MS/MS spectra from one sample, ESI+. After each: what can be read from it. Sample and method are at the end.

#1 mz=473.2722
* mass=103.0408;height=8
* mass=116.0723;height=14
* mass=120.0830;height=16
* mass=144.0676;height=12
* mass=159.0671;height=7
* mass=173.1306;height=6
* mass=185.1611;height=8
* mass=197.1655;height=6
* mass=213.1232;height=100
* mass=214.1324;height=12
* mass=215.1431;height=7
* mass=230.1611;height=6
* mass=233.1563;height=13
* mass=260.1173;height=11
Likely formula C25H36N4O5 ([M+H]+, ion C25H37N4O5+). This scan alone may not settle the call. Retention 3.0 min.
Structure candidates for C25H36N4O5 [M+H]+, most likely first: Ile-Phe-Pro-Pro, CCC(C)C(N)C(=O)NC(Cc1ccccc1)C(=O)N1CCCC1C(=O)N1CCCC1C(=O)O: 0.08; CCC(C)C(NC(=O)C(N)Cc1ccccc1)C(=O)N1CCCC1C(=O)N1CCCC1C(=O)O (in silico): 0.08; CC(C)CC(NC(=O)C(N)Cc1ccccc1)C(=O)N1CCCC1C(=O)N1CCCC1C(=O)O (in silico): 0.07; other: 0.77
Peak formulas, by exact mass: 159.0671 = C8H7N4+; 197.1655 = C11H21N2O+; 213.1232 = C10H17N2O3+; 215.1431 = C15H19O+; 260.1173 = C14H16N2O3+•

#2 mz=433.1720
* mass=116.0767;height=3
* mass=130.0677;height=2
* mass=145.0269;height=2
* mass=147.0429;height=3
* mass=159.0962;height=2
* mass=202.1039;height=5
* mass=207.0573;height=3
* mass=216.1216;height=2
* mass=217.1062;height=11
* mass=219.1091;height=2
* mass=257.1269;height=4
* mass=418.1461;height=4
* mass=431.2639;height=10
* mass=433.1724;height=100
Tentatively COc1cc(C=CC(=O)NCCCCNC(=O)C=Cc2ccc(O)cc2)ccc1O (C23H26N2O5, [M+Na]+). Class: Cinnamic acids and derivatives. This ion alone may not settle the call. Retention 3.8 min.
Peak formulas, by exact mass: 145.0269 = C7H6NaO2+; 147.0429 = C7H8NaO2+; 207.0573 = C13H7N2O+; 217.1062 = C8H18NaO5+; 257.1269 = C13H18N2NaO2+ loss of C10H8O3; 433.1724 = precursor

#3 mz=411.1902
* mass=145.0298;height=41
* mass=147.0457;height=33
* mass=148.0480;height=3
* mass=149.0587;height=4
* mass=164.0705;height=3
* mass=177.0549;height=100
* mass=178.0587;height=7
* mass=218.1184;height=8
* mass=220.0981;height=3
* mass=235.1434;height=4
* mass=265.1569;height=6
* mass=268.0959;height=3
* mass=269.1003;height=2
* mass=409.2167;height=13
Likely COc1cc(C=CC(=O)NCCCCNC(=O)C=Cc2ccc(O)cc2)ccc1O (C23H26N2O5, [M+H]+). Retention 3.8 min.
Structure candidates for C23H26N2O5 [M+H]+, most likely first: COc1cc(C=CC(=O)NCCCCNC(=O)C=Cc2ccc(O)cc2)ccc1O: 0.70; Coumaroyl feruloylputrescine, COc1cc(C=CC(=O)N(CCCCN)C(=O)C=Cc2ccc(O)cc2)ccc1O: 0.04; other: 0.26
Peak formulas, by exact mass: 145.0298 = C9H5O2+; 147.0457 = C9H7O2+ coumaroyl acylium; 177.0549 = C10H9O3+ feruloyl acylium; 218.1184 = C13H16NO2+ loss of C10H11NO3; 265.1569 = C14H21N2O3+ loss of C9H6O2

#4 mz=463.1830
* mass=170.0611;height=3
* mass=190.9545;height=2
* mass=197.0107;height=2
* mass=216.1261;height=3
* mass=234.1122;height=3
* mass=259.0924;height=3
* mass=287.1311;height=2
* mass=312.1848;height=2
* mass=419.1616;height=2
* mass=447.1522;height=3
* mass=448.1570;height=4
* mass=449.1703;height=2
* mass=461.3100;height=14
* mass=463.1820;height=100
Tentative composition C24H28N2NaO6+. This ion alone may not settle the call. Retention 3.8 min.
Peak formulas, by exact mass: 170.0611 = C11H8NO+; 216.1261 = C13H16N2O+•; 447.1522 = C23H24N2NaO6+ loss of CH4; 449.1703 = C23H26N2NaO6+ loss of CH2; 463.1820 = precursor

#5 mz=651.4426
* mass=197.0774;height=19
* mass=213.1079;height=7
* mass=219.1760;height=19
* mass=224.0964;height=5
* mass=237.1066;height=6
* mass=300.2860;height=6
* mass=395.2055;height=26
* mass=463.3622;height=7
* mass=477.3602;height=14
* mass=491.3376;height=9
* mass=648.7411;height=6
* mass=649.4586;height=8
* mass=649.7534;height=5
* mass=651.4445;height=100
Tentative composition C35H64NaO9+. Retention 8.2 min.
Peak formulas, by exact mass: 219.1760 = C15H23O+; 395.2055 = C19H32NaO7+; 463.3622 = C25H51O7+ loss of C10H13NaO2; 477.3602 = C29H49O5+ loss of C6H15NaO4; 491.3376 = C27H48NaO6+ loss of C8H16O3; 651.4445 = precursor

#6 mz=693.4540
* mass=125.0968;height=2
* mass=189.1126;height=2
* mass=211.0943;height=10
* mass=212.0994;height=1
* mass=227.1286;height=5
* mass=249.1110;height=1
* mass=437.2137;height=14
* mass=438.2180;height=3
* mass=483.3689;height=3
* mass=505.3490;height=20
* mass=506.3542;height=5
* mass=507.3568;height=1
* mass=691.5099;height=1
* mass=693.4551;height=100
Tentative composition C37H66NaO10+. Retention 8.2 min.
Peak formulas, by exact mass: 125.0968 = C8H13O+; 189.1126 = C9H17O4+; 211.0943 = C9H16NaO4+; 227.1286 = C12H19O4+; 249.1110 = C12H18NaO4+; 437.2137 = C21H34NaO8+; 505.3490 = C28H50NaO6+ loss of C9H16O4; 693.4551 = precursor

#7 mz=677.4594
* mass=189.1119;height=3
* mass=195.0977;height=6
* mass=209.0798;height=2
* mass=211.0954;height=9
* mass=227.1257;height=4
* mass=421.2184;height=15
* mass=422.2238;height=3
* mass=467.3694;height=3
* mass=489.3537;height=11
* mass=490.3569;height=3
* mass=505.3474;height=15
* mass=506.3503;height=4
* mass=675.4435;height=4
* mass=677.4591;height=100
Ion formula C37H66NaO9+; adduct and structure open. Retention 8.6 min.
Peak formulas, by exact mass: 189.1119 = C9H17O4+; 209.0798 = C9H14NaO4+; 211.0954 = C9H16NaO4+; 227.1257 = C10H20NaO4+; 421.2184 = C21H34NaO7+; 467.3694 = C26H52NaO5+; 489.3537 = C28H50NaO5+ loss of C9H16O4; 677.4591 = precursor

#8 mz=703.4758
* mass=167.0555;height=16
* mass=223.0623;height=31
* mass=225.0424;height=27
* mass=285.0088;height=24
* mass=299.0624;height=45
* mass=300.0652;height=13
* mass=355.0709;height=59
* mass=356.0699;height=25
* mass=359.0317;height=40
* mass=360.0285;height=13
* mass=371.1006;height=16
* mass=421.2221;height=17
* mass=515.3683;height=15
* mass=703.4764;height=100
Reads as siloxane background ion. Retention 8.6 min.

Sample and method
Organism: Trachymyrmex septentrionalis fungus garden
Acquired on: maXis
Run details: extract: dichloromethane:methanol 2:1; method: C18 reversed phase, ESI positive, maXis Q-TOF; material: fungus garden
Study: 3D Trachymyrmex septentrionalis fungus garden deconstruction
